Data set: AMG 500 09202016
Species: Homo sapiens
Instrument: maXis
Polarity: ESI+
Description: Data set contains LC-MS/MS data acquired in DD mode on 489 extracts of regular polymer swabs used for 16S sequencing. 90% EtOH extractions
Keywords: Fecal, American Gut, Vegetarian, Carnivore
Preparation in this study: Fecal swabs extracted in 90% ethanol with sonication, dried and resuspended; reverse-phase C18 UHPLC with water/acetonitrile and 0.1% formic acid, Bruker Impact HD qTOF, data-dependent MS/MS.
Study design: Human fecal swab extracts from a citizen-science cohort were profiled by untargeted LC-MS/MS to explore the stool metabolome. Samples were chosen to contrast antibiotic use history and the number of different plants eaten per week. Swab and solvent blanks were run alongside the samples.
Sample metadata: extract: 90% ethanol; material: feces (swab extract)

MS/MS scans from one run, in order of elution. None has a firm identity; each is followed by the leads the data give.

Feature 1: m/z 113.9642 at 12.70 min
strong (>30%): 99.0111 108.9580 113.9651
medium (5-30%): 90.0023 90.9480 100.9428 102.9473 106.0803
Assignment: Likely iron adduct ion: FeC2H4NO+. Confidence 0.95.

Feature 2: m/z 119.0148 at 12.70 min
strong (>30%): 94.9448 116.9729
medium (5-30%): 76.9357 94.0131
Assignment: Likely inorganic or metal-containing ion. A better scan would help confirm this. Confidence 0.69.

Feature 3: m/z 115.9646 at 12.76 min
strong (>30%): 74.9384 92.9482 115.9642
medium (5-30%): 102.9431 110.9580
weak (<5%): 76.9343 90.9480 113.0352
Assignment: Likely inorganic or metal-containing ion. Confidence 0.80.

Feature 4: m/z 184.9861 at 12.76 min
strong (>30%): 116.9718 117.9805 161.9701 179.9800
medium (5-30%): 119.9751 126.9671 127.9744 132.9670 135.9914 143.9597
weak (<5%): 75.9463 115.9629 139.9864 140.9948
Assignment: Likely inorganic or metal-containing ion. Confidence 0.80.

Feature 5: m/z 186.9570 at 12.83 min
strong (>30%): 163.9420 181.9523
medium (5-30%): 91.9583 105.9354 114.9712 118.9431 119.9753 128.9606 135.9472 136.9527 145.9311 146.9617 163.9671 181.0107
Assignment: Likely inorganic or metal-containing ion. Confidence 0.80.

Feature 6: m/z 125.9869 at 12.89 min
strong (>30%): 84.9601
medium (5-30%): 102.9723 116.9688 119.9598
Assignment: Likely inorganic or metal-containing ion. Confidence 0.80.

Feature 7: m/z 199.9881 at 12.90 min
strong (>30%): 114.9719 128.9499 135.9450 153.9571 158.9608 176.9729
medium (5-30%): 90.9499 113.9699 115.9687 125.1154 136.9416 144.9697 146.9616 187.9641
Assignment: Likely inorganic or metal-containing ion. Confidence 0.80.

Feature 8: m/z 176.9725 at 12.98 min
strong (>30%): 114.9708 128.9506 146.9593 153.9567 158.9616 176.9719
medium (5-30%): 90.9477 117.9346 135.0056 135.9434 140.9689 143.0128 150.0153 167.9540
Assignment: Likely inorganic or metal-containing ion. Confidence 0.80.

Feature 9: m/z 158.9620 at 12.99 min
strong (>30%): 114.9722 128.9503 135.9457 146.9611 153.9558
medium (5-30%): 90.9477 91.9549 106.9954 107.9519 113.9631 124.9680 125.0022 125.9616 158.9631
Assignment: Likely inorganic or metal-containing ion. Confidence 0.80.

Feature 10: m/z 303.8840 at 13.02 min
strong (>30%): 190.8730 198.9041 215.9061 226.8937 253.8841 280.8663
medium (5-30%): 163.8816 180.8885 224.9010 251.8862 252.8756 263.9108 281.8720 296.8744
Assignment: Likely inorganic or metal-containing ion. A better scan would help confirm this. Confidence 0.78.

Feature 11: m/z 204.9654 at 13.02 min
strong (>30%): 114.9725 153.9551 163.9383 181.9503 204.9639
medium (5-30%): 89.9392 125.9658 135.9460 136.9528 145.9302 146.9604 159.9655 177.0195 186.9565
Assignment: Likely inorganic or metal-containing ion. Confidence 0.80.

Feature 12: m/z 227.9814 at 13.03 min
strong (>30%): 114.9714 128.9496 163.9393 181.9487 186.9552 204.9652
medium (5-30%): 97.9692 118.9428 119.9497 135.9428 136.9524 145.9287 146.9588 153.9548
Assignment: Likely inorganic or metal-containing ion. Confidence 0.80.
